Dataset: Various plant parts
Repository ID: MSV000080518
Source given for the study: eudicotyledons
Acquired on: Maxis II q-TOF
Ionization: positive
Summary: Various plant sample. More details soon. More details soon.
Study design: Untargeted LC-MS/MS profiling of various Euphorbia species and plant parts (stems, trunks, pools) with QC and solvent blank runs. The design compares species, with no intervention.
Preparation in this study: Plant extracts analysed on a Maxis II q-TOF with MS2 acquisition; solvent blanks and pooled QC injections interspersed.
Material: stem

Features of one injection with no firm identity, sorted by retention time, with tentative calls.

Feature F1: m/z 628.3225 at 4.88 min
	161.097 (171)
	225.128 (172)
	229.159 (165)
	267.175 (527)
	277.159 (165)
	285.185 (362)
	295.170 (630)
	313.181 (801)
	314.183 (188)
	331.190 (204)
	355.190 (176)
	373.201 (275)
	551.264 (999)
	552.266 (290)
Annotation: Formula candidates: C31H51NO10P+, score 0.21.

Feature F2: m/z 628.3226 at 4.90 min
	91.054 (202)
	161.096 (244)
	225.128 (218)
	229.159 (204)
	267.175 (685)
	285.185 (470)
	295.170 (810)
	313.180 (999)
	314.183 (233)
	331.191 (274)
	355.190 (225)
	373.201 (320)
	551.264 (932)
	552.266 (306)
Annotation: Formula candidates: C31H51NO10P+, score 0.20.

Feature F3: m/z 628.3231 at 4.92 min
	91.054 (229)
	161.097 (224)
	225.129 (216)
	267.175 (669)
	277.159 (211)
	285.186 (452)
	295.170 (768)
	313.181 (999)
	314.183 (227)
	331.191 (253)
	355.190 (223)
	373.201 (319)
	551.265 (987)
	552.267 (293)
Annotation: Formula candidates: C31H51NO10P+, score 0.22.

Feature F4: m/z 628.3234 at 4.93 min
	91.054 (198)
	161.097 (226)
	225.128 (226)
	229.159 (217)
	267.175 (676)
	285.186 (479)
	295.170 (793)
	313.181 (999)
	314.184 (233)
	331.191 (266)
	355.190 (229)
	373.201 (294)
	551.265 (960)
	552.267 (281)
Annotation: Formula candidates: C31H51NO10P+, score 0.20; C38H46NO7+, score 0.11.

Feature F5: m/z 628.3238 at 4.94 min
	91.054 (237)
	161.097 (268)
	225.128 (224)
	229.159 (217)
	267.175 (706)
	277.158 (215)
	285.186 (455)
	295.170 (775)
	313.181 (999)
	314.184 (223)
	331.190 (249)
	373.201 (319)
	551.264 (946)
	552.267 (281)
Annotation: Formula candidates: C31H51NO10P+, score 0.21.

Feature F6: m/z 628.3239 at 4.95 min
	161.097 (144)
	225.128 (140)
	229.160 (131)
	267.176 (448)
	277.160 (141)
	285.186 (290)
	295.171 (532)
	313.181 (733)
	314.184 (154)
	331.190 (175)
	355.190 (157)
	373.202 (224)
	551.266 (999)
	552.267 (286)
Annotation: Formula candidates: C31H51NO10P+, score 0.17.

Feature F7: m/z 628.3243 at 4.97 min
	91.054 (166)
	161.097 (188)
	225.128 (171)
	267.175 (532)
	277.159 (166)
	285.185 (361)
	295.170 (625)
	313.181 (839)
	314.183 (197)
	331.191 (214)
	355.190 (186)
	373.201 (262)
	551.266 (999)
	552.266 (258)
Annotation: Formula candidates: C31H51NO10P+, score 0.22.

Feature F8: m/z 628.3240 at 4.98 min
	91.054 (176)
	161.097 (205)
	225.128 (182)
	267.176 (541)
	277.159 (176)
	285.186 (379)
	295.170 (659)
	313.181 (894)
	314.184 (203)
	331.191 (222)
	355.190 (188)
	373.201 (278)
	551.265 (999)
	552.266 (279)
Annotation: Formula candidates: C31H51NO10P+, score 0.20.

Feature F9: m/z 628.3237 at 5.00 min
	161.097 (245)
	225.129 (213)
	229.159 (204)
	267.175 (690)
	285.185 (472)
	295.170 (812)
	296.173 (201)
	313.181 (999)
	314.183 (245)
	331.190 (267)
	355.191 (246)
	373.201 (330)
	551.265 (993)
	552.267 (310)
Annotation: Formula candidates: C31H51NO10P+, score 0.24.

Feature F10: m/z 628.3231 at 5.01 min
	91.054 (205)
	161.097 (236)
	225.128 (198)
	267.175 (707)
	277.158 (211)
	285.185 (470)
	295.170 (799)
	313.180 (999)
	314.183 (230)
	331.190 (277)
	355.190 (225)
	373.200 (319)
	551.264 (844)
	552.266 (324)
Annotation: Formula candidates: C31H51NO10P+, score 0.22.

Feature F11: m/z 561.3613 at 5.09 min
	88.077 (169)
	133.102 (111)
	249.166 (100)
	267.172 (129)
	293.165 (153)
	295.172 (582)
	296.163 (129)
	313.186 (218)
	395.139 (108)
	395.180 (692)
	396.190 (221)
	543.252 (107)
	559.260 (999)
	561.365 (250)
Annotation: Small ions: 88.077 C4H10NO+.

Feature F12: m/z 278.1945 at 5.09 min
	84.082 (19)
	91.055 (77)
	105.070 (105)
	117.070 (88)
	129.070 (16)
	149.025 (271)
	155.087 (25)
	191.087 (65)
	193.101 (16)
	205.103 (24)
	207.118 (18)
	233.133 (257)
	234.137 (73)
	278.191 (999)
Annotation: Small ions: 84.082 C5H10N+. Formula candidates: C17H28NS+, score 0.34.

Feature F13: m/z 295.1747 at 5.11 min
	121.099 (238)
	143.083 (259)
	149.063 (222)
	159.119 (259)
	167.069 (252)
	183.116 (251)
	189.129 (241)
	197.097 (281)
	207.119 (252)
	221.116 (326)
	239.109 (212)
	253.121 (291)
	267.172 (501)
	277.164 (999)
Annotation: Precursor loses H2O to 277.164. Formula candidates: C14H23N4O3+, score 0.14.

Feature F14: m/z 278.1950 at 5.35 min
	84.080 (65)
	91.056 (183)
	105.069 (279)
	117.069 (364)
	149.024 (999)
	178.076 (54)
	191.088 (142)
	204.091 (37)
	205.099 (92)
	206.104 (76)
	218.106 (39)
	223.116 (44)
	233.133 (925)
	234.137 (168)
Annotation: Formula candidates: C17H28NS+, score 0.53. Top candidate: [M+H]+ of C17H27NS. If C17H28NS+: main product ions: 233.133 C15H21S+, 191.088 C12H15S+, 117.069 C9H9+, 105.069 C8H9+, 84.080 C5H10N+.

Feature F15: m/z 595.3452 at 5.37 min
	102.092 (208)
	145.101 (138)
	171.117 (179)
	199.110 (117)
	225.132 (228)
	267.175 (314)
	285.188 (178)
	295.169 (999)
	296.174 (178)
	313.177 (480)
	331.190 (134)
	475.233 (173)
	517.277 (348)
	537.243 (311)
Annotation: Ion formula probably C32H51O10+. Confidence 0.59.
Assigned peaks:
145.101 C11H13+
171.117 C13H15+
199.110 C14H15O+
225.132 C9H21O6+
267.175 C19H23O+
313.177 C20H25O3+
331.190 C20H27O4+
517.277 C29H41O8+ (C3H10O2 lost)

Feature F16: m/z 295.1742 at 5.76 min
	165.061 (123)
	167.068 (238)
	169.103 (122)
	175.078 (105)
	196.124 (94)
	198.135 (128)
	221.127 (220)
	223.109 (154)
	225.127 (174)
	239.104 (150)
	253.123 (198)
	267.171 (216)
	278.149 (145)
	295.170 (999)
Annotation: Precursor loses NH3 to 278.149. Formula candidates: C14H23N4O3+, score 0.32.

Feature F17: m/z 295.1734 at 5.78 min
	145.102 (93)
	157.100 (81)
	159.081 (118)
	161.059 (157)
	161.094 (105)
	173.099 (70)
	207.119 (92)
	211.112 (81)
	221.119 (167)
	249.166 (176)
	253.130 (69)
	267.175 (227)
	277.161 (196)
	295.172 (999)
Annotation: Ion formula probably C13H27O7+. Possibly formed in the source.

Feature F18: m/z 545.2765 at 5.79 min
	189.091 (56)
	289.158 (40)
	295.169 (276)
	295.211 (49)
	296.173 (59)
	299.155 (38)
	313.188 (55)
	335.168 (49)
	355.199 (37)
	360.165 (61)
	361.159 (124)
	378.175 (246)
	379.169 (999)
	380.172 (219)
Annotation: Ion formula probably C30H41O9+. Another ion of the same compound would help confirm this.

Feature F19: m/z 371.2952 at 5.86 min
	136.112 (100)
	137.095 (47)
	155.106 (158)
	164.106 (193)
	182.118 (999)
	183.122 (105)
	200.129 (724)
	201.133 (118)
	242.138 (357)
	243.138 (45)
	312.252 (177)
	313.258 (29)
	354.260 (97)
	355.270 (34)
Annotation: Ion formula probably C20H39N2O4+. Confidence 0.79.
Assigned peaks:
136.112 C9H14N+
137.095 C9H13O+
155.106 C9H15O2+
164.106 C10H14NO+
182.118 C10H16NO2+
200.129 C10H18NO3+
242.138 C12H20NO4+
312.252 C18H34NO3+ (C2H5NO lost)
354.260 C20H36NO4+ (NH3 lost)

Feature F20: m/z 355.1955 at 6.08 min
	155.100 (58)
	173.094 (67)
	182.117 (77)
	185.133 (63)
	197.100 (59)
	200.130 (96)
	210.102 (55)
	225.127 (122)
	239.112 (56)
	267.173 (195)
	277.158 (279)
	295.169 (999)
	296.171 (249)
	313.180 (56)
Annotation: Ion formula probably C22H27O4+. Confidence 0.79.
Assigned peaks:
173.094 C12H13O+
185.133 C14H17+
225.127 C16H17O+
267.173 C19H23O+ (C3H4O3 lost)
277.158 C20H21O+ (C2H6O3 lost)
313.180 C20H25O3+ (C2H2O lost)

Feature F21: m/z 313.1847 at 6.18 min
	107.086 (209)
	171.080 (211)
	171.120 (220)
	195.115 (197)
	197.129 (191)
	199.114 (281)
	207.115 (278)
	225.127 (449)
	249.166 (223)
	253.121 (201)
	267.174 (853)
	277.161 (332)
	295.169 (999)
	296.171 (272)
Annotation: Precursor loses 2 H2O to 277.161, CH2O2 + H2O to 249.166. Small ions: 107.086 C8H11+.

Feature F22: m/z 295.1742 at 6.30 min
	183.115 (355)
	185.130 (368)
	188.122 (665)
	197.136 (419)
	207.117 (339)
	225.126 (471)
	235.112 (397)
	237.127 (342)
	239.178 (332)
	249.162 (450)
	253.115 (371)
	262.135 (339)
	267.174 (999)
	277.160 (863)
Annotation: Formula candidates: C17H27O2S+, score 0.10.

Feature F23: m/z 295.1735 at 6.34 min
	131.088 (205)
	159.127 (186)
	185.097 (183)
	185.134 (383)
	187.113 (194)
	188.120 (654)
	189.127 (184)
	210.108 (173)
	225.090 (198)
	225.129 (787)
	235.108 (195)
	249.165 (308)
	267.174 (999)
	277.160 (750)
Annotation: Ion formula probably C20H23O2+. Confidence 0.80.
Assigned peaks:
185.097 C13H13O+
185.134 C14H17+
187.113 C13H15O+
189.127 C13H17O+
225.090 C15H13O2+ (C5H10 lost)
225.129 C16H17O+ (C4H6O lost)
249.165 C19H21+ (CH2O2 lost)
267.174 C19H23O+ (CO lost)
277.160 C20H21O+ (H2O lost)

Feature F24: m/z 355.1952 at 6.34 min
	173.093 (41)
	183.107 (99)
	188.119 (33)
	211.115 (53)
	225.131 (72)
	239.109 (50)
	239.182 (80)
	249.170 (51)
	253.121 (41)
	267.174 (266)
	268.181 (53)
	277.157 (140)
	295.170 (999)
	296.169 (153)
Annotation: Ion formula probably C22H27O4+. Confidence 0.79.
Assigned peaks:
239.109 C16H15O2+
239.182 C18H23+
253.121 C17H17O2+
267.174 C19H23O+ (C3H4O3 lost)
277.157 C20H21O+ (C2H6O3 lost)

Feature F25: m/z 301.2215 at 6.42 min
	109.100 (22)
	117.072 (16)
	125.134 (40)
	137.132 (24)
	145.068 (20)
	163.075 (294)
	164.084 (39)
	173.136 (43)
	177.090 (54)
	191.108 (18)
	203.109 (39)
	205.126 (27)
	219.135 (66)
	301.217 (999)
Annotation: Small ions: 125.134 C9H17+. Formula candidates: C17H33O2S+, score 0.32.

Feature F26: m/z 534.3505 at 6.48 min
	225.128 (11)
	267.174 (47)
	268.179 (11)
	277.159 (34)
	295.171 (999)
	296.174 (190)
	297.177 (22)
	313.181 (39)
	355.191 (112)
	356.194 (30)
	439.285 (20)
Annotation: Formula candidates: C27H53NO7P+, score 0.09.

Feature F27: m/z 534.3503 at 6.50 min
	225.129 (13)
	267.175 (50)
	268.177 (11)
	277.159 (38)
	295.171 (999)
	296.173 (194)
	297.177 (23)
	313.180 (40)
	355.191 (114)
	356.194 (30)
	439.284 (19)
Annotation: Ion formula probably C31H49O7+. The selected precursor is its M+1 isotope peak.

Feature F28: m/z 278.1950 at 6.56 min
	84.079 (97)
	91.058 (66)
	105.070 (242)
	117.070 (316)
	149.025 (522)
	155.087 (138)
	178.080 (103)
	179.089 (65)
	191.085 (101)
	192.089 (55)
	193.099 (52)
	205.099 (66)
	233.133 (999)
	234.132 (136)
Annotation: Formula candidates: C17H28NS+, score 0.55. Top candidate: [M+H]+ of C17H27NS. If C17H28NS+: peaks explained: 234.132 C14H20NS+, 233.133 C15H21S+, 179.089 C11H15S+, 155.087 C9H15S+, 117.070 C9H9+, 105.070 C8H9+, 91.058 C4H11S+, 84.079 C5H10N+.

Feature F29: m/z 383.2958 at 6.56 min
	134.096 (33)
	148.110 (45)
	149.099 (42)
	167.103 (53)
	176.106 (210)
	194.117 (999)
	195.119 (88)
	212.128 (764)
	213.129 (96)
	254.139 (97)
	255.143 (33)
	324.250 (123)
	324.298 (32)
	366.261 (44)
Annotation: Ion formula probably C21H39N2O4+. Confidence 0.78.
Assigned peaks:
148.110 C10H14N+
167.103 C5H15N2O4+
176.106 C11H14NO+
194.117 C11H16NO2+
212.128 C11H18NO3+
254.139 C13H20NO4+
324.250 C19H34NO3+ (C2H5NO lost)
366.261 C21H36NO4+ (NH3 lost)
